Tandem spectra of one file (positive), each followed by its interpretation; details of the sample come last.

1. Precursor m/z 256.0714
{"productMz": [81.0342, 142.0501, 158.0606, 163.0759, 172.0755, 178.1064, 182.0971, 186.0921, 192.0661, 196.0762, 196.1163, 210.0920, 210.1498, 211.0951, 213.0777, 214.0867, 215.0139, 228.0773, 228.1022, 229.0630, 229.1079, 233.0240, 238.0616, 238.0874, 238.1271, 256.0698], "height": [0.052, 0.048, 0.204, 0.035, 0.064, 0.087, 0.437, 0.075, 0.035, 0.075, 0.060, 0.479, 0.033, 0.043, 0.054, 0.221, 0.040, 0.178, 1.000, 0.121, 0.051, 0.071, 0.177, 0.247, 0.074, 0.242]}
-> Mass differences fit H2O to 238.0616, CO to 228.0773. Fragments with one fitting formula: 81.0342 C5H5O+. Retention time: 10.5 min.

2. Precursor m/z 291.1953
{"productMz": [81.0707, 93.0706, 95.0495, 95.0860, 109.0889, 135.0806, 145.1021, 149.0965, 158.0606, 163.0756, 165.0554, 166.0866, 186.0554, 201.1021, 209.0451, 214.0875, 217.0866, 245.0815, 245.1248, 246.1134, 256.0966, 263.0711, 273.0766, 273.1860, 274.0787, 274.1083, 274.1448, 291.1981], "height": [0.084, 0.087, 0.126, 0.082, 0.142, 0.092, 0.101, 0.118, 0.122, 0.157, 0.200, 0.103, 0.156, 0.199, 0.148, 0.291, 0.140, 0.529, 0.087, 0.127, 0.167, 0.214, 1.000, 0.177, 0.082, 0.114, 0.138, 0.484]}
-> Ion formula probably C18H27O3+. Some main peaks are unassigned, so the spectrum may be mixed. Retention time: 10.5 min.

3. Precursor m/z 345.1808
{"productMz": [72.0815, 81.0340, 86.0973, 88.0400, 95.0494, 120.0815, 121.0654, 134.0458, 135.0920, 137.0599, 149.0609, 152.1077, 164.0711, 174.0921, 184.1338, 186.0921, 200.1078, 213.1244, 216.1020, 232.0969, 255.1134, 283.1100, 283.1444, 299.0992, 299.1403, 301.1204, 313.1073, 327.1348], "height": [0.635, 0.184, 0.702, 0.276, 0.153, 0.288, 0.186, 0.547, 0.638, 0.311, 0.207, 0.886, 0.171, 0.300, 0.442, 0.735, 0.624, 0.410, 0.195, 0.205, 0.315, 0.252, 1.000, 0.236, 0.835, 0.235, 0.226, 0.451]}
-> Ion formula probably C19H25N2O4+. Confidence 0.56. Retention time: 10.5 min.
Annotated peaks: 301.1204 C16H17N2O4+ loss of C3H8; 299.1403 C17H19N2O3+ loss of C2H6O; 283.1444 C17H19N2O2+ loss of C2H6O2; 283.1100 C16H15N2O3+ loss of C3H10O; 255.1134 C15H15N2O2+ loss of C4H10O2; 232.0969 C13H14NO3+; 216.1020 C13H14NO2+; 213.1244 C10H17N2O3+; 200.1078 C13H14NO+; 186.0921 C12H12NO+; 184.1338 C10H18NO2+; 174.0921 C11H12NO+; 164.0711 C9H10NO2+; 152.1077 C9H14NO+; 149.0609 C9H9O2+; 137.0599 C8H9O2+; 135.0920 C8H11N2+; 134.0458 C4H8NO4+; 121.0654 C8H9O+; 120.0815 C8H10N+; 95.0494 C6H7O+; 88.0400 C3H6NO2+; 86.0973 C5H12N+; 81.0340 C5H5O+; 72.0815 C4H10N+

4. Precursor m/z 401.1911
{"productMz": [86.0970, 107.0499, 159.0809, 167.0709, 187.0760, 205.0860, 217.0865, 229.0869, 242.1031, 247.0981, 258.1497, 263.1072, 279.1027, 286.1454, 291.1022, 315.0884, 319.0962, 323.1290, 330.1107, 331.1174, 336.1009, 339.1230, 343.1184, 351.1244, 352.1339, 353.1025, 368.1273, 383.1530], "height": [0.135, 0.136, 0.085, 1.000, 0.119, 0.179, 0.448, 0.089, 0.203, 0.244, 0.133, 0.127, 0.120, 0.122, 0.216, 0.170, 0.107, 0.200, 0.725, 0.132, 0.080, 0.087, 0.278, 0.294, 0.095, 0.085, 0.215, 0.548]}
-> Fragments with one fitting formula: 107.0499 C7H7O+, 86.0970 C5H12N+. Retention time: 10.5 min.

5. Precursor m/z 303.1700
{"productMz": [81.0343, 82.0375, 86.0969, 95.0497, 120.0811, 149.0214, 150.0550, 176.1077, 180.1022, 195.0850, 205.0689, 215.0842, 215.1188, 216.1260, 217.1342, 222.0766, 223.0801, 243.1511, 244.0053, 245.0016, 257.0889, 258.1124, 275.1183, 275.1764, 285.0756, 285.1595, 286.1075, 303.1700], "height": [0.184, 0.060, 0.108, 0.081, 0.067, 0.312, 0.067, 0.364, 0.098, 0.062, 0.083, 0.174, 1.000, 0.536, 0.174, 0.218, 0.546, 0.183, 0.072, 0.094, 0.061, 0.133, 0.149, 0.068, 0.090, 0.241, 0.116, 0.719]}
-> Mass differences fit C2H7N to 258.1124, C2H4O2 to 243.1511. Fragments with one fitting formula: 120.0811 C8H10N+, 95.0497 C6H7O+, 86.0969 C5H12N+, 81.0343 C5H5O+. Retention time: 10.5 min.

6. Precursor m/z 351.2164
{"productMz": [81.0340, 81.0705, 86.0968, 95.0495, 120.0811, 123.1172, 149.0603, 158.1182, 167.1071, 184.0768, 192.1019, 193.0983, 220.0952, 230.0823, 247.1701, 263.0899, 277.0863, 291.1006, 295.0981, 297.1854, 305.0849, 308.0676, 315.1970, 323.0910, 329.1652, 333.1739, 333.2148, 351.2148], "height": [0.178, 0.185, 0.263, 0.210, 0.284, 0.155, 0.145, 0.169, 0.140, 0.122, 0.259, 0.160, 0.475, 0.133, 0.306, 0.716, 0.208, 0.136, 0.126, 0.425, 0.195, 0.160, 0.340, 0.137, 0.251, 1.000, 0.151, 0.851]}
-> Mass differences fit 2 H2O to 315.1970, 3 H2O to 297.1854. Fragments with one fitting formula: 158.1182 C8H16NO2+, 123.1172 C9H15+, 120.0811 C8H10N+, 95.0495 C6H7O+, 86.0968 C5H12N+, 81.0705 C6H9+, 81.0340 C5H5O+. Retention time: 10.5 min.

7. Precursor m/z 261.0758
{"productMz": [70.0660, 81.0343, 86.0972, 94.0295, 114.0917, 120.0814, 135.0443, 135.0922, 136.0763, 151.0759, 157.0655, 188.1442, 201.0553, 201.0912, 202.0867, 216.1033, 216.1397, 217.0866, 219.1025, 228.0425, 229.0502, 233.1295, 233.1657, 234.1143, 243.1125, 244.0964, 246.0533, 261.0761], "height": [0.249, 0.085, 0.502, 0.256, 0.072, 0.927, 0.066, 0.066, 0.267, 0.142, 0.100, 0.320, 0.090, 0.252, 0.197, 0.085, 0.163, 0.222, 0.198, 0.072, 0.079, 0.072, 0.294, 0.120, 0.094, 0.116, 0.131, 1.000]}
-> Mass differences fit CO2 to 217.0866. Fragments with one fitting formula: 114.0917 C6H12NO+, 94.0295 C5H4NO+, 86.0972 C5H12N+, 81.0343 C5H5O+, 70.0660 C4H8N+. Retention time: 10.5 min.

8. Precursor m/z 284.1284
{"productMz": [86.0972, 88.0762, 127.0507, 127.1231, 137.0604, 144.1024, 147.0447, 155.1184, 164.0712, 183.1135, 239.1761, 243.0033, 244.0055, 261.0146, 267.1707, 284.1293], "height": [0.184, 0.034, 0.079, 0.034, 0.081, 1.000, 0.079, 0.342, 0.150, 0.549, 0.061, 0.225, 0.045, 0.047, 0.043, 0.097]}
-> Ion formula probably C17H18NO3+. Another ion of the same compound would help confirm this. Retention time: 10.5 min.

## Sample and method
Source given for the study: cereal vinegar sediment (food)
Acquired on: Q Exactive HF-X
Preparation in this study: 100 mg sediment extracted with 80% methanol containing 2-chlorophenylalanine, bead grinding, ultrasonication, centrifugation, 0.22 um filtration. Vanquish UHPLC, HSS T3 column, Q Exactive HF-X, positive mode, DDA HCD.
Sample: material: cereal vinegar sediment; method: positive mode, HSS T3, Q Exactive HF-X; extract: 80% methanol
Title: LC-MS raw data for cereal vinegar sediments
Keywords: cereal vinegar sediment, LC-MS
